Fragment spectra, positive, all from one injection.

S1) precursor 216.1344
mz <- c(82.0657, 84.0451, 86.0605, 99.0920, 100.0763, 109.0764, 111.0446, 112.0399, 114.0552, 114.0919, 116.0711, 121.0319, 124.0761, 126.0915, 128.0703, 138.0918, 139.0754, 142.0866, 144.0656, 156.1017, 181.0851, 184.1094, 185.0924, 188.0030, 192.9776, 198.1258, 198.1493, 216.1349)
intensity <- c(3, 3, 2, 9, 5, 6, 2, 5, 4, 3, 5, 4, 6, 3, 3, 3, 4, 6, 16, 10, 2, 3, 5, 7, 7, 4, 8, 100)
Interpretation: Losses from the precursor: CH5N to 185.0924, CH4O to 184.1094. Peaks explained: 156.1017 C8H14NO2+, 144.0656 C6H10NO3+. Tentative composition C9H18N3O3+. Eluted at 0.9 min.

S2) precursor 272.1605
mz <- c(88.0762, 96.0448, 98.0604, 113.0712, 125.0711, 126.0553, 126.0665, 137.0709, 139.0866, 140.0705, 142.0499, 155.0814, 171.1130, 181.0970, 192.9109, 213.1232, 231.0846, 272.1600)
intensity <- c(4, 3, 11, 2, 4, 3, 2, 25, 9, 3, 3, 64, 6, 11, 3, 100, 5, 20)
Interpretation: Losses from the precursor: C3H9NO2 to 181.0970. Peaks explained: 213.1232 C10H17N2O3+, 155.0814 C7H11N2O2+. Tentative composition C12H22N3O4+. Eluted at 0.9 min.

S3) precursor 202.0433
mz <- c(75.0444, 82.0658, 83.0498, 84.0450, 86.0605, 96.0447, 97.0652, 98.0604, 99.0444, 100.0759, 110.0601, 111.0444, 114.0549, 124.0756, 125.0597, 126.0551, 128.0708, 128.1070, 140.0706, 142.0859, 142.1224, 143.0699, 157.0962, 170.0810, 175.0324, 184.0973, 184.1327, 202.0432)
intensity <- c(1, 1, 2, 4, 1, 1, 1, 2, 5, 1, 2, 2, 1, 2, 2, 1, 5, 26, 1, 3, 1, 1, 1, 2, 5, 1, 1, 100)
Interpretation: Losses from the precursor: HCN to 175.0324. Eluted at 1.2 min.

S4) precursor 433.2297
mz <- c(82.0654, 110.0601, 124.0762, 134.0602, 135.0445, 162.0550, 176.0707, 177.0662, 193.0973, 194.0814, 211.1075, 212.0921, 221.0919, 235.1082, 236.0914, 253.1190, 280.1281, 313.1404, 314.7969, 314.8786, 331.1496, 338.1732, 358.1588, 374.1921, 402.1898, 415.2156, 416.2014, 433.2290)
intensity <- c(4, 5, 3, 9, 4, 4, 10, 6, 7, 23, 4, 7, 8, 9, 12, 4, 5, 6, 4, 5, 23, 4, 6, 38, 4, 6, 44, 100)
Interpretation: Small ions: 124.0762 C7H10NO+, 110.0601 C6H8NO+, 82.0654 C5H8N+. Eluted at 1.2 min.

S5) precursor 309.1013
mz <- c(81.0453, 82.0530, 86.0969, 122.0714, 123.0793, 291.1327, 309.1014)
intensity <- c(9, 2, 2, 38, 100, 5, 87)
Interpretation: Peaks explained: 122.0714 C6H8N3+, 81.0453 C4H5N2+. Tentative composition C13H17N4O3S+. Eluted at 3.0 min.
Ranked candidates: 0.30 cycotiamine, CC(=C1CCOC(=O)S1)N(C=O)Cc1cnc(C)nc1N as [M+H]+; 0.06 Cc1ncc(C[n+]2csc(CCOC(=O)O)c2C)c(N)n1 as [M]+ (in silico); 0.64 something else

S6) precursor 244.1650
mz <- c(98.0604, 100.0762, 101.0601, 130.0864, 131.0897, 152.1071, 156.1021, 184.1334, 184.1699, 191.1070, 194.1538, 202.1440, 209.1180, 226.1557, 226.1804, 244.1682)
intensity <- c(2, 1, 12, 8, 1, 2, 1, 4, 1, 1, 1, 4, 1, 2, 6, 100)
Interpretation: Losses from the precursor: H2O to 226.1557. Small ions: 156.1021 C8H14NO2+, 152.1071 C9H14NO+, 130.0864 C6H12NO2+, 101.0601 C5H9O2+, 100.0762 C5H10NO+, 98.0604 C5H8NO+. Eluted at 3.7 min.

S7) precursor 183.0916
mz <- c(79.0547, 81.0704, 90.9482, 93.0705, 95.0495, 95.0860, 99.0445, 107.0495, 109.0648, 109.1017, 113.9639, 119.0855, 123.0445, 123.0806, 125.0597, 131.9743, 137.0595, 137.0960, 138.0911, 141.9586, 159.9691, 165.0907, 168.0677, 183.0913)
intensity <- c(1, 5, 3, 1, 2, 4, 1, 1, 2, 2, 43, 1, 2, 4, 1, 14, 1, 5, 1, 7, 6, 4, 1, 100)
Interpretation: Small ions: 81.0704 C6H9+. Eluted at 3.7 min.

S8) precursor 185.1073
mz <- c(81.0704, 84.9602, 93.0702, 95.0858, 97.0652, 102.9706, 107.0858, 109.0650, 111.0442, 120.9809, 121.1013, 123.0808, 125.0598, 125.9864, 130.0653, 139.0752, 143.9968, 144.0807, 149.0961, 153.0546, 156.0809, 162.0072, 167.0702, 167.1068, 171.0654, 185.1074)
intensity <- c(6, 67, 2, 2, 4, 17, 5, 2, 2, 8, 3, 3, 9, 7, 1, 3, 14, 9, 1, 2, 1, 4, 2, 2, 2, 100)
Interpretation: Fragment formulas: 144.0807 C10H10N+, 107.0858 C8H11+, 81.0704 C6H9+. Tentative composition C12H13N2+. Eluted at 3.8 min.

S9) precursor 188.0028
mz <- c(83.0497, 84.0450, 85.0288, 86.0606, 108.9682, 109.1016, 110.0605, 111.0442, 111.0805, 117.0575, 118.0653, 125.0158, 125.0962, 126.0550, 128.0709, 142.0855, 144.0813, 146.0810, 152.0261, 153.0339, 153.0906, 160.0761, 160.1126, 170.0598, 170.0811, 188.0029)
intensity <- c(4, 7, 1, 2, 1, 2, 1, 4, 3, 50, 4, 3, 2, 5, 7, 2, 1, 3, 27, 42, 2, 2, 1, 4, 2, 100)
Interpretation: Losses from the precursor: HCl to 152.0261. Main product ions: 152.0261 C8H7ClN+, 125.0158 C7H6Cl+, 118.0653 C8H8N+. Composition C8H8Cl2N+; not identified further. Eluted at 4.0 min.

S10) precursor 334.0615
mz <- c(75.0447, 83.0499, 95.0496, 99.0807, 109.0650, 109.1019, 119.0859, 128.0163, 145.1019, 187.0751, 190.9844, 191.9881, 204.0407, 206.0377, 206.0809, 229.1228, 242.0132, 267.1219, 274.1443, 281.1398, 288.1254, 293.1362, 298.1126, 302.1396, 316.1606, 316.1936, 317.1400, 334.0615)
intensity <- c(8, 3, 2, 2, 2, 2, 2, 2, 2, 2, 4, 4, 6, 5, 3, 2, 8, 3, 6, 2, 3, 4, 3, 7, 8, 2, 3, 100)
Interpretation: Small ions: 119.0859 C9H11+, 109.1019 C8H13+, 109.0650 C7H9O+, 99.0807 C6H11O+, 95.0496 C6H7O+, 75.0447 C3H7O2+. Eluted at 4.7 min.

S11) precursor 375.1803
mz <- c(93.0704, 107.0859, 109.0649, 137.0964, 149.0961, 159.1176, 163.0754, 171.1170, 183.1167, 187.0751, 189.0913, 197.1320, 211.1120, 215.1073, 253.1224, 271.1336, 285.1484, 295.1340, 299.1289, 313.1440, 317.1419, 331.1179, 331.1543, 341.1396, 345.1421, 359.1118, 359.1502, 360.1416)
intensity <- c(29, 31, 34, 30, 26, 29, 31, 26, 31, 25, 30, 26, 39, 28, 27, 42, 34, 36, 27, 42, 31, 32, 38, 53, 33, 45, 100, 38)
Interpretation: Main product ions: 359.1502 C20H23O6+, 341.1396 C20H21O5+. Tentative composition C21H27O6+. Eluted at 4.8 min.

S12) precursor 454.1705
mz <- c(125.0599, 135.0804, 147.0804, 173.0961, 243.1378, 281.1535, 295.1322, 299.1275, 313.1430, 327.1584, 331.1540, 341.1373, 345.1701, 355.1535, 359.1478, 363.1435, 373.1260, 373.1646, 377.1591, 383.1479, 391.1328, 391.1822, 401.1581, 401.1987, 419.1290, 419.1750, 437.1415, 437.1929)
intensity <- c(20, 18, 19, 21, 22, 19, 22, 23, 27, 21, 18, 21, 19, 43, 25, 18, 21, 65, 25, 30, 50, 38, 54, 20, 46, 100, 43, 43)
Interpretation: Peaks explained: 377.1591 C20H25O7+, 313.1430 C19H21O4+, 299.1275 C18H19O4+. Tentative composition C21H28NO10+. Eluted at 5.4 min.

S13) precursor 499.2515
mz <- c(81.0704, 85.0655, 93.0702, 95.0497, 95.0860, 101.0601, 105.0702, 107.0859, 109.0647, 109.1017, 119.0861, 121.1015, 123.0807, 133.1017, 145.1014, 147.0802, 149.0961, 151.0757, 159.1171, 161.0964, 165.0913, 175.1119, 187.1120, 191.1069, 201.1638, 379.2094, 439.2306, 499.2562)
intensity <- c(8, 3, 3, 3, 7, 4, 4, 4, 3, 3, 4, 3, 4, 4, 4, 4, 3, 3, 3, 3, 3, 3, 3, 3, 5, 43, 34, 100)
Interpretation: Losses from the precursor: C2H4O2 to 439.2306. Small ions: 123.0807 C8H11O+, 119.0861 C9H11+, 107.0859 C8H11+, 105.0702 C8H9+, 101.0601 C5H9O2+, 95.0860 C7H11+, 93.0702 C7H9+, 81.0704 C6H9+. Formula candidates: C23H40NaO10+ 0.28. Eluted at 7.5 min.

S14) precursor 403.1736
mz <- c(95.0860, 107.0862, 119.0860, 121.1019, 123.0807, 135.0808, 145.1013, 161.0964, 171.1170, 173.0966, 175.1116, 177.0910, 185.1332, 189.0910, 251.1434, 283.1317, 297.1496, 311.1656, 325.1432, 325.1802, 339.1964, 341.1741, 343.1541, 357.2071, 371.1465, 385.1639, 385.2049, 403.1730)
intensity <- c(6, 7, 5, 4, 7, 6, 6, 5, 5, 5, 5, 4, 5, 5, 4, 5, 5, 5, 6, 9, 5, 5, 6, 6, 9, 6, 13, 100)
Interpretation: Losses from the precursor: H2O to 385.1639, C2H4O2 to 343.1541. Tentative composition C20H28NaO7+. This scan alone may not settle the call. Eluted at 7.5 min.

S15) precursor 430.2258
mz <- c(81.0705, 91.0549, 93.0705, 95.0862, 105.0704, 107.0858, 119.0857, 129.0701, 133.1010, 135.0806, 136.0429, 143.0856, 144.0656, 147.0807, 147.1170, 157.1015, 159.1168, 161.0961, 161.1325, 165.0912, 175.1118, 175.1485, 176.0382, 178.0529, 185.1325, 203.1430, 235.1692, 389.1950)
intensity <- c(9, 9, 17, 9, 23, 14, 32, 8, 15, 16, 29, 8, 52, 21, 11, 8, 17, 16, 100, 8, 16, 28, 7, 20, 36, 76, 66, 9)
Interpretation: Formula candidates: C21H36NO6S+ 0.83. If C21H36NO6S+: fragments: 203.1430 C14H19O+, 161.1325 C12H17+. Eluted at 8.2 min.

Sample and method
Source given for the study: environmental samples
Acquired on: Q Exactive
Preparation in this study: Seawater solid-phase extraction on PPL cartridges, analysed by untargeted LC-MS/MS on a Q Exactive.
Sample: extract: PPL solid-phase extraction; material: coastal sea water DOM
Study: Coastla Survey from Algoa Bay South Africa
